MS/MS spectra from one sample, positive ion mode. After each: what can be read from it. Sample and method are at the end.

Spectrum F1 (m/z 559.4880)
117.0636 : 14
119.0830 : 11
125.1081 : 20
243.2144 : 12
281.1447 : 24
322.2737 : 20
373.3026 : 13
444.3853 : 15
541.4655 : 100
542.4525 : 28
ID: Low-mass fragments fit 125.1081 C7H13N2+. Retention time: 505 s.

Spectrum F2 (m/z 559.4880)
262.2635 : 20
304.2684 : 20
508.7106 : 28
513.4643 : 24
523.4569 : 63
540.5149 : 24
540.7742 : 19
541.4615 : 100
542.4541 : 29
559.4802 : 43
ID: Not annotated. Retention time: 505 s.

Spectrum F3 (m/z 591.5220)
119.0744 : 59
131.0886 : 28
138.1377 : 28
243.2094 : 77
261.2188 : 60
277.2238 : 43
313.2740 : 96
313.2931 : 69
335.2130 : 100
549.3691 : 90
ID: Unknown. Retention time: 506 s.

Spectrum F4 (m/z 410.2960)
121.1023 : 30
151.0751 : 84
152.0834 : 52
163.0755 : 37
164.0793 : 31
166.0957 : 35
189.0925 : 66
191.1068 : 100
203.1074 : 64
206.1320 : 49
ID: Not annotated. Retention time: 506 s.

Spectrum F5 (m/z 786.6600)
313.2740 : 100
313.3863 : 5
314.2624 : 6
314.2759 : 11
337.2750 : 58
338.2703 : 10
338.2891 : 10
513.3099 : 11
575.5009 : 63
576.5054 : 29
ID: Likely formula C49H84O6 ([M+NH4]+, ion C49H88NO6+). A better scan would help confirm this. Retention time: 506 s.
Peak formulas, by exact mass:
  313.2740 C19H37O3+
  337.2750 C21H37O3+
  338.2703 C20H36NO3+

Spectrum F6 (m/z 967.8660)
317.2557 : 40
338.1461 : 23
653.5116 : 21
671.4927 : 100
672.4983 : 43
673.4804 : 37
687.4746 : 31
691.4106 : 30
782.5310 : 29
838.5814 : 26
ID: Best ion formula, uncertain: C58H115N2O8+. Retention time: 506 s.

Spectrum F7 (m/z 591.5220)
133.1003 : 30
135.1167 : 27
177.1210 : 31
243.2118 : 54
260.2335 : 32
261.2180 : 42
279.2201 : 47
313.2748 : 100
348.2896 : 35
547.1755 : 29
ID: Low-mass fragments fit 135.1167 C10H15+. Retention time: 506 s.

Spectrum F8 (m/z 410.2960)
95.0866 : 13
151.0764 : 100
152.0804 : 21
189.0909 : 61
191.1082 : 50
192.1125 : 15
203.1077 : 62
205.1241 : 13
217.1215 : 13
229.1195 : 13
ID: Low-mass fragments fit 151.0764 C9H11O2+. Retention time: 506 s.

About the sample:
Source: Lecanicillium psalliotae
Acquired on: Xevo TQ MS
Sample metadata: strain: H35; medium: brown rice
Project: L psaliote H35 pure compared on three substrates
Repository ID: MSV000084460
